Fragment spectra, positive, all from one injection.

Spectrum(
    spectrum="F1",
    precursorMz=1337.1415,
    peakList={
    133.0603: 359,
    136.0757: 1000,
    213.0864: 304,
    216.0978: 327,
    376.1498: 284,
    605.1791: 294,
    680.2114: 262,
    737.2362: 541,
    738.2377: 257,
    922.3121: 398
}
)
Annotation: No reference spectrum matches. No confident formula. Fragments with one fitting formula: 136.0757 C8H10NO+. Eluted at 202 s.

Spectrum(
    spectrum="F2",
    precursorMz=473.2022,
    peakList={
    85.0296: (270, "C4H5O2+"),
    109.1024: (98, "C8H13+"),
    123.1179: (1000, "C9H15+"),
    127.0416: 125,
    147.1198: 134,
    149.0968: (142, "C10H13O+"),
    189.1291: 169,
    207.1391: (876, "C13H19O2+"),
    225.1489: (341, "C13H21O3+"),
    260.1124: 213
}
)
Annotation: Ion C22H33O11+, likely [M+H]+ of C22H32O11; structure open. A better scan would help confirm this. Eluted at 216 s.

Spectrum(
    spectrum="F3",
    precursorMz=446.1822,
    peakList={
    119.0515: 39,
    121.0651: (178, "C8H9O+"),
    147.0443: (1000, "C9H7O2+"),
    148.0480: 103,
    164.0714: 29,
    284.1299: (378, "C17H18NO3+ loss of C6H10O5"),
    285.1341: 48
}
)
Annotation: Tentatively O=C(C=Cc1ccc(OC2OC(CO)C(O)C(O)C2O)cc1)NCCc1ccc(O)cc1 or a related isomer (C23H27NO8, [M+H]+). Eluted at 224 s.
Candidates for C23H27NO8 [M+H]+, with the chance of each: O=C(C=Cc1ccc(O)cc1)NCCc1ccc(OC2OC(CO)C(O)C(O)C2O)cc1 (30%) | O=C(C=Cc1ccc(OC2OC(CO)C(O)C(O)C2O)cc1)NCCc1ccc(O)cc1 (30%) | not listed (40%)

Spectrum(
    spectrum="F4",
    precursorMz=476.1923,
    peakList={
    121.0653: (200, "C8H9O+"),
    145.0280: (197, "C9H5O2+"),
    177.0550: (1000, "C10H9O3+"),
    178.0587: 117,
    229.1419: 211,
    314.1401: (522, "C18H20NO4+ loss of C6H10O5"),
    315.1428: 116,
    391.1934: 269,
    433.2048: 939,
    434.2091: 135
}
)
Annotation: Ion C24H30NO9+, likely [M+H]+ of C24H29NO9; structure open. A better scan would help confirm this. Eluted at 231 s.
Candidates for C24H29NO9 [M+H]+, with the chance of each: N-feruloyl tyramine-4-O-glucoside, COc1cc(C=CC(=O)NCCc2ccc(OC3OC(CO)C(O)C(O)C3O)cc2)ccc1O (19%) | COc1cc(C=CC(=O)NCCc2ccc(O)cc2)ccc1OC1OC(CO)C(O)C(O)C1O (11%) | not listed (70%)

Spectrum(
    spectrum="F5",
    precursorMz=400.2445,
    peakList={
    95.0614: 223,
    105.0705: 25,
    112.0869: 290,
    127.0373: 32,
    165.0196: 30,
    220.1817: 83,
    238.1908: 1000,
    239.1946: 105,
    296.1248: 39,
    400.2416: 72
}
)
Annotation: Ion C19H34N3O6+, likely [M+H]+ of C19H33N3O6; structure open. Eluted at 234 s.

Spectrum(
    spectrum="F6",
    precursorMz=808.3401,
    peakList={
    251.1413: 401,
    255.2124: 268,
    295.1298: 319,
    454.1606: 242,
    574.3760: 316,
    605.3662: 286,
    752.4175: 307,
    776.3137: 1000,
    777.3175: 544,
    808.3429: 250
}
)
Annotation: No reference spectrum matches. No confident formula. Neutral losses: CH4O to 776.3137. Eluted at 236 s.

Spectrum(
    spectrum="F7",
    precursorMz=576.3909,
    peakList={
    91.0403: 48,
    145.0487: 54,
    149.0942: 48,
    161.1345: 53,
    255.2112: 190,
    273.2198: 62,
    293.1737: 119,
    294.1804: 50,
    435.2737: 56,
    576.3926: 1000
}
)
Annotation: Tentative composition C33H54NO7+. A better scan would help confirm this. Eluted at 271 s.

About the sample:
Source given for the study: food metagenome
MS platform: maXis
Sample metadata: material: tomato; method: C18 reversed-phase UHPLC, maXis Impact, positive mode; extract: ethanol; time: Day 5
Project: Sytem wide MS class 2018 FoodOmics - Full
Repository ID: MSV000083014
